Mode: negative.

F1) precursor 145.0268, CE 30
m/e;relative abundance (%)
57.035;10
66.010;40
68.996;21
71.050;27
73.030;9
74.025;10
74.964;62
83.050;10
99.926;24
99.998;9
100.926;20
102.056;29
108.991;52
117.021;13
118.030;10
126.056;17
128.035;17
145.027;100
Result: Best ion formula, uncertain: C5HN6-. The call may need more than this one scan. The spectrum may be mixed. Retention time: 6.4 min.

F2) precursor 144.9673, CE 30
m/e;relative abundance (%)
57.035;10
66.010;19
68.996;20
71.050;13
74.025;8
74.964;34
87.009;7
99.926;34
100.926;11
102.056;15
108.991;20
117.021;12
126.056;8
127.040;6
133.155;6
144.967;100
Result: Likely 3-chloro-1,1,1-trifluoropropan-2-one, O=C(CCl)C(F)(F)F (C3H2ClF3O, [M-H]-). Retention time: 6.4 min.

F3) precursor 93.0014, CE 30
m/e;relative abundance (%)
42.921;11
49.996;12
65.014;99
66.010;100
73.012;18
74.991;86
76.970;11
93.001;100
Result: Precursor loses H2O to 74.991. The spectrum may be mixed. Retention time: 6.4 min.

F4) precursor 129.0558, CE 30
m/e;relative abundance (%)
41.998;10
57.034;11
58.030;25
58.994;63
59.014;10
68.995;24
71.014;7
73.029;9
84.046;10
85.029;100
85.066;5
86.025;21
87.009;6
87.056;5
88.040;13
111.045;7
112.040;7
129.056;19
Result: Composition C6H9O3-; not identified further. The spectrum may be mixed. Retention time: 6.4 min.

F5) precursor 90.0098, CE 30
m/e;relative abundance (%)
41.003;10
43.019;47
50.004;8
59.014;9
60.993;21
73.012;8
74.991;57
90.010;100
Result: By mass alone: 41.003 C2HO-. The spectrum may be mixed. Retention time: 6.5 min.

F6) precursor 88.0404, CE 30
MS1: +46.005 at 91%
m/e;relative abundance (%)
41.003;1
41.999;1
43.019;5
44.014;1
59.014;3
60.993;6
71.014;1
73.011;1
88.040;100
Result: Precursor loses NH3 to 71.014, CH3NO to 43.019, C2H6O to 41.999. By mass alone: 71.014 C3H3O2-, 59.014 C2H3O2-, 43.019 C2H3O-, 41.003 C2HO-. Retention time: 6.5 min.

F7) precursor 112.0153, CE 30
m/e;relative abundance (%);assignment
40.019;8;C2H2N- (loss of CN2O2)
41.015;58;
41.999;100;CNO- (loss of C2H2N2O)
67.019;77;
68.002;27;C2N2O-•
68.050;11;
68.996;34;
95.952;32;
112.015;54;precursor
Result: C3H2N3O2-; most likely C3H3N3O2 as [M-H]-. No structure assigned. Estimated probability 0.86. The spectrum may be mixed. Retention time: 6.5 min.
Possible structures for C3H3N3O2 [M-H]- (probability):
  2-amino-1H-imidazole-4,5-dione, NC1=NC(=O)C(=O)N1 0.18
  1H-1,3,5-triazine-2,4-dione, O=c1nc[nH]c(=O)[nH]1 0.10
  2H-1,2,4-triazine-3,5-dione, O=c1cn[nH]c(=O)[nH]1 0.06
  something else 0.66

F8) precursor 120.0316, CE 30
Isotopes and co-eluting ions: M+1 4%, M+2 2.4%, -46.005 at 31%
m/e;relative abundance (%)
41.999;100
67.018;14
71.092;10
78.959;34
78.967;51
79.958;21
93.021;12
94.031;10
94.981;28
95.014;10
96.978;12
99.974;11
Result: Composition C4H2N5-; not identified further. This scan alone may not settle the call. Much of the strong signal is not assigned to this ion. Retention time: 6.5 min.

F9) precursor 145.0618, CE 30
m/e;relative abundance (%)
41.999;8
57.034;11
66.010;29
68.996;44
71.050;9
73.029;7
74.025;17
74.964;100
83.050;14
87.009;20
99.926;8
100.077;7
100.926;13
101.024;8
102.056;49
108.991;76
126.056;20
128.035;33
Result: Composition C5H9N2O3-; not identified further. The spectrum may be mixed. Retention time: 6.5 min.

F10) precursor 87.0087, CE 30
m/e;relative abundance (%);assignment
41.999;25;
43.019;21;C2H3O- (loss of CO2)
46.006;13;
87.009;100;precursor
Result: Best ion formula, uncertain: C3H3O3-. Estimated probability 0.89. The spectrum may be mixed. Retention time: 6.5 min.

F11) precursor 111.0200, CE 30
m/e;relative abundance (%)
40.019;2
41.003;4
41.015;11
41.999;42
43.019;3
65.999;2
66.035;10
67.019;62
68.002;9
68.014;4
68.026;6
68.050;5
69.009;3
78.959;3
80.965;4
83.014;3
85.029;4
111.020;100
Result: C4H3N2O2-; most likely C4H4N2O2 as [M-H]-. No structure assigned. The spectrum may be mixed. Retention time: 6.5 min.

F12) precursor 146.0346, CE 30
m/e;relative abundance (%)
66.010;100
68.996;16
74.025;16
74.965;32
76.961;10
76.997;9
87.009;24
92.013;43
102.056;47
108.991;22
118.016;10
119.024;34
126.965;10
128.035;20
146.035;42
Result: Precursor loses HCN to 119.024. By mass alone: 87.009 C3H3O3-, 74.025 C2H4NO2-. Commonly read as 74.025 (glycinate), though other structures fit. Retention time: 6.5 min.

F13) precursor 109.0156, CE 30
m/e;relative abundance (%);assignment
41.999;17;CNO- (loss of C2HN3)
66.010;31;
66.035;32;
67.030;11;
109.015;100;precursor
Result: Composition C3HN4O-; not identified further. Estimated probability 0.99. Retention time: 6.5 min.

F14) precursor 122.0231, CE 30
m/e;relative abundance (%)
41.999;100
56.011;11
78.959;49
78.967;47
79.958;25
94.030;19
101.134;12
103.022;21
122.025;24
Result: Best ion formula, uncertain: C6H4NO2-. The spectrum may be mixed. Retention time: 6.5 min.

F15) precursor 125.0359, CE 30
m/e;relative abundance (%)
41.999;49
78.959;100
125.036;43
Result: Composition C5H5N2O2-; not identified further. This scan alone may not settle the call. The spectrum may be mixed. Retention time: 6.5 min.

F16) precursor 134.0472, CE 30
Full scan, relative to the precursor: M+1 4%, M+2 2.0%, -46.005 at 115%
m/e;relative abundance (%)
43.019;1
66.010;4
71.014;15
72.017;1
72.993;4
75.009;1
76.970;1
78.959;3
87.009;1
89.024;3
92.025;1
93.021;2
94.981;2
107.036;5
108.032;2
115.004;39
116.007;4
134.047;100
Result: Composition C5H4N5-; not identified further. Retention time: 6.5 min.

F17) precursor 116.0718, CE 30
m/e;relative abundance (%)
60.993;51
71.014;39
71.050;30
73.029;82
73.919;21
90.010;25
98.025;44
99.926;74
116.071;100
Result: C5H10NO2-; most likely C5H11NO2 as [M-H]-. No structure assigned. The spectrum may be mixed. Retention time: 6.5 min.

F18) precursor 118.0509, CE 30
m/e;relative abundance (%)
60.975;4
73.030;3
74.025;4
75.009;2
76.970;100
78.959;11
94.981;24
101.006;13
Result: Best ion formula, uncertain: C4H8NO3-. Much of the strong signal is not assigned to this ion. The spectrum may be mixed. Retention time: 6.5 min.

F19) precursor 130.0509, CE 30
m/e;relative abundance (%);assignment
56.080;12;
65.999;12;C3NO- (loss of C2H8O2)
77.014;17;
88.041;40;C3H6NO2- (loss of C2H2O)
114.020;21;C4H4NO3- (loss of CH4)
122.024;10;
128.035;15;
130.051;100;precursor
Result: Best ion formula, uncertain: C5H8NO3-. Estimated probability 0.86. Retention time: 6.5 min.

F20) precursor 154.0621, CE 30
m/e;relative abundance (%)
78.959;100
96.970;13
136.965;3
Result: Best ion formula, uncertain: C6H8N3O2-. Much of the strong signal is not assigned to this ion. The spectrum may be mixed. Retention time: 6.5 min.

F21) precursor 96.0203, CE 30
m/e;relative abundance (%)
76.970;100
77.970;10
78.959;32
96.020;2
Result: Likely inorganic or metal-containing ion. Estimated probability 0.80. The spectrum may be mixed. Retention time: 6.5 min.

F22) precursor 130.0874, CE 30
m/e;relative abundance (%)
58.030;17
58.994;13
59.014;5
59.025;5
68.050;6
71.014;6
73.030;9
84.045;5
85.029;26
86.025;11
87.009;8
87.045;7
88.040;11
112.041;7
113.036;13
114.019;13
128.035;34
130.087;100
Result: Precursor loses C3H6 to 88.040, C2H7N to 85.029. By mass alone: 88.040 C3H6NO2-, 87.045 C4H7O2-, 86.025 C3H4NO2-, 85.029 C4H5O2-, 84.045 C4H6NO-, 73.030 C3H5O2-, 71.014 C3H3O2-, 68.050 C4H6N-, 59.014 C2H3O2-, 58.030 C2H4NO-. The spectrum may be mixed. Retention time: 6.5 min.

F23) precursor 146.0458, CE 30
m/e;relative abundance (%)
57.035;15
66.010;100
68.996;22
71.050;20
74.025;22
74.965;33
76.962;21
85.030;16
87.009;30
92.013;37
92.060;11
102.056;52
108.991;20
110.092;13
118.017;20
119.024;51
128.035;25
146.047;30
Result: Composition C5H8NO4-; not identified further. The spectrum may be mixed. Retention time: 6.5 min.

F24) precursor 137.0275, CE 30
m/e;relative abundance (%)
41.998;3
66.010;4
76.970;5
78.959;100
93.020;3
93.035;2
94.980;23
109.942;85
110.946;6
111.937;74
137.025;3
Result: Likely inorganic or metal-containing ion. Estimated probability 0.80. The spectrum may be mixed. Retention time: 6.5 min.

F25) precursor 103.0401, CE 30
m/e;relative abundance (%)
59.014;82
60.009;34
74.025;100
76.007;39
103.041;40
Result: Composition C4H7O3-; not identified further. The spectrum may be mixed. Retention time: 6.5 min.

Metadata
Instrument: Thermo Orbitrap Exploris 120
Run type: pooled QC
Sample metadata: material: Tumor cells; chromatography: HILIC; ACQUITY UPLC BEH Amide (150 x 2.1 mm, 1.7 μm)
Dataset: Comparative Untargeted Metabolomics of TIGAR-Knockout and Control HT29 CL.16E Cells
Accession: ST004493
